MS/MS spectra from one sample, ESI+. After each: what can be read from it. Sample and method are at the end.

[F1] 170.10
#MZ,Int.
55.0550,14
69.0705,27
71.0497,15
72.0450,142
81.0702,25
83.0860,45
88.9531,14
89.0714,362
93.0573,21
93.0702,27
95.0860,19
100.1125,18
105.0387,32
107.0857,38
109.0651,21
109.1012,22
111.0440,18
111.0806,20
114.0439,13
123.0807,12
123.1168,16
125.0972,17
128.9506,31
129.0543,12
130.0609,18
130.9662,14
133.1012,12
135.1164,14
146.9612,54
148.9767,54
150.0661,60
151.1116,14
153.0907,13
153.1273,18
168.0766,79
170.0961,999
Small ions: 107.0857 C8H11+, 89.0714 C3H9N2O+, 83.0860 C6H11+. No formula scored well. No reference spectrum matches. Observed at 713 s.

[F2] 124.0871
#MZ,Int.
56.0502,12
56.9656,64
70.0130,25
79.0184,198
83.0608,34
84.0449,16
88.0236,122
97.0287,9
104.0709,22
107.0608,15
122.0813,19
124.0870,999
Small ions: 107.0608 C6H7N2+, 83.0608 C4H7N2+. No formula scored well. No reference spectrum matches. Observed at 716 s.

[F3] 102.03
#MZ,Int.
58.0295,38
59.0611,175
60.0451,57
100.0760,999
No formula scored well. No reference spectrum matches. Observed at 717 s.

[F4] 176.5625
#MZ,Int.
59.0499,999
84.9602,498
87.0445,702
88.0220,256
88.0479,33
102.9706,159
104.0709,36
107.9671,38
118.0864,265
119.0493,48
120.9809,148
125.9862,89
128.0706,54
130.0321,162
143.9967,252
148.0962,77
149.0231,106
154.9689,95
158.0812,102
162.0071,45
No formula scored well. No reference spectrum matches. Observed at 718 s.

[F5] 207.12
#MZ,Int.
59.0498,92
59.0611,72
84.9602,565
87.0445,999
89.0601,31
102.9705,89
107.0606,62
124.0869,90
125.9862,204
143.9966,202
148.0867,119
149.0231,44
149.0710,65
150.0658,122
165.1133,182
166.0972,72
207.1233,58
Small ions: 124.0869 C6H10N3+. No formula scored well. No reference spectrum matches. Observed at 719 s.

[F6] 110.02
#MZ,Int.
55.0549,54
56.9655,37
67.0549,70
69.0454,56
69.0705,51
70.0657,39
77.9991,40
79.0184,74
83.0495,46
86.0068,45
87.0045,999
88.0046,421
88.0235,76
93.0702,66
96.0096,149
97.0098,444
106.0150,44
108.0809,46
Likely magnesium adduct ion: MgC2H4N3O+. Observed at 720 s.

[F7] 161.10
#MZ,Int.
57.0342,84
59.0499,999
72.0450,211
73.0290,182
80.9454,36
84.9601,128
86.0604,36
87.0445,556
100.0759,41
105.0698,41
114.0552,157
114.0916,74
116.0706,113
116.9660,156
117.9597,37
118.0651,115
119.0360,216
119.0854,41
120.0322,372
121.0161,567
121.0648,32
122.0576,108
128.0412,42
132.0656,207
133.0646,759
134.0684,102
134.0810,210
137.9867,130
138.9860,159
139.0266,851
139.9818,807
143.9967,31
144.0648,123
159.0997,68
Small ions: 59.0499 C3H7O+, 57.0342 C3H5O+. No formula scored well. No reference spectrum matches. Observed at 720 s.

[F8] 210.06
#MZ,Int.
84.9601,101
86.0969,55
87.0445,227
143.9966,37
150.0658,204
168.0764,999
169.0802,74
No formula scored well. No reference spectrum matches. Observed at 720 s.

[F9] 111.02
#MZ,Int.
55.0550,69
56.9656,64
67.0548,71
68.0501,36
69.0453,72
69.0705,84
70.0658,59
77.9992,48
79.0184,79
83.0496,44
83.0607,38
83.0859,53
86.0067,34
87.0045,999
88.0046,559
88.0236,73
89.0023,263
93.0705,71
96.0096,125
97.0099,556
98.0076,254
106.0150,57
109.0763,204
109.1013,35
No formula scored well. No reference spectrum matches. Observed at 722 s.

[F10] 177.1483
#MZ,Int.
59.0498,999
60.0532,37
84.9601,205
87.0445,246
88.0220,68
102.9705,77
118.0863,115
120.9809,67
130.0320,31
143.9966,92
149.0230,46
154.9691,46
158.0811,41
Small ions: 118.0863 C5H12NO2+, 59.0498 C3H7O+. No formula scored well. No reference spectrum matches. Observed at 722 s.

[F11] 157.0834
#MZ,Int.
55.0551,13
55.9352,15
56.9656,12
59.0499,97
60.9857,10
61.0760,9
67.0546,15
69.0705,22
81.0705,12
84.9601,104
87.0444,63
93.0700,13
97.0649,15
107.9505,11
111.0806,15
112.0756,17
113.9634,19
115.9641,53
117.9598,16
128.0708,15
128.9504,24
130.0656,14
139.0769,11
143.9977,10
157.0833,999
Small ions: 128.0708 C6H10NO2+, 112.0756 C6H10NO+, 87.0444 C4H7O2+. No formula scored well. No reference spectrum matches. Observed at 723 s.

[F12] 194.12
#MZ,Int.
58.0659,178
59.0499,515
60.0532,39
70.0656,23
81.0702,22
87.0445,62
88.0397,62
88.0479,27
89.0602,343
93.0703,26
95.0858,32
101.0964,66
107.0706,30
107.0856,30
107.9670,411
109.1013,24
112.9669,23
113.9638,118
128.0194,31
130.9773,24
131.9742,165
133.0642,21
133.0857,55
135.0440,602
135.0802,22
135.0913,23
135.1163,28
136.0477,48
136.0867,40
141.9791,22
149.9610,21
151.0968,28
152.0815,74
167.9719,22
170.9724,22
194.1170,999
Small ions: 101.0964 C6H13O+, 89.0602 C4H9O2+. Often a marker: 89.0602 (polyethylene glycol unit); isomers are possible. No formula scored well. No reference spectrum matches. Observed at 724 s.

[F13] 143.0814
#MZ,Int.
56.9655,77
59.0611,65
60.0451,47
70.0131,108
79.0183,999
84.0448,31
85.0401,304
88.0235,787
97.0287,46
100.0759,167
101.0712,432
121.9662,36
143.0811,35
Small ions: 101.0712 C4H9N2O+, 100.0759 C5H10NO+, 85.0401 C3H5N2O+. No formula scored well. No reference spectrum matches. Observed at 726 s.

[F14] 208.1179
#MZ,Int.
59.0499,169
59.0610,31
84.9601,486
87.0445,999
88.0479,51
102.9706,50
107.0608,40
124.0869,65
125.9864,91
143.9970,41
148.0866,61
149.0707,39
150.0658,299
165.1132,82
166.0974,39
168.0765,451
Small ions: 124.0869 C6H10N3+, 87.0445 C4H7O2+. No formula scored well. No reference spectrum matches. Observed at 727 s.

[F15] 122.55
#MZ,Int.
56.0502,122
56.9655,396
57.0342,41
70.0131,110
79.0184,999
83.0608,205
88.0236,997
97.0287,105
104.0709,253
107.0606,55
No formula scored well. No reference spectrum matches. Observed at 727 s.

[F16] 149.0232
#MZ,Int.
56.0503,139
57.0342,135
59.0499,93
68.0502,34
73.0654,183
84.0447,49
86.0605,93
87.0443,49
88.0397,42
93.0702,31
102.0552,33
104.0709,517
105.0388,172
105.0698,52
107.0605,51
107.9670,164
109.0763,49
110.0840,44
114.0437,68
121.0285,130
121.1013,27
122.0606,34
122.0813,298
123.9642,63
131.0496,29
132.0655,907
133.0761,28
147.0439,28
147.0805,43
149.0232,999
Small ions: 86.0605 C4H8NO+, 84.0447 C4H6NO+, 57.0342 C3H5O+. No formula scored well. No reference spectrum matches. Observed at 727 s.

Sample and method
Species: Nostoc punctiforme
Acquired on: Q Exactive
Preparation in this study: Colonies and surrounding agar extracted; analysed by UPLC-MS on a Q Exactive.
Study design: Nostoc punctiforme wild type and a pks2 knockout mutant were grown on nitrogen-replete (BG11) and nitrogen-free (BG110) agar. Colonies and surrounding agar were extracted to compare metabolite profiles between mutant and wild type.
Extract: colony and surrounding agar
Medium: BG11 agar (with nitrogen)
Genotype: pks2 knockout
Strain: ATCC 29133 (PCC 73102)
Data set: Nostoc punctiforme ATCC 29133
Accession: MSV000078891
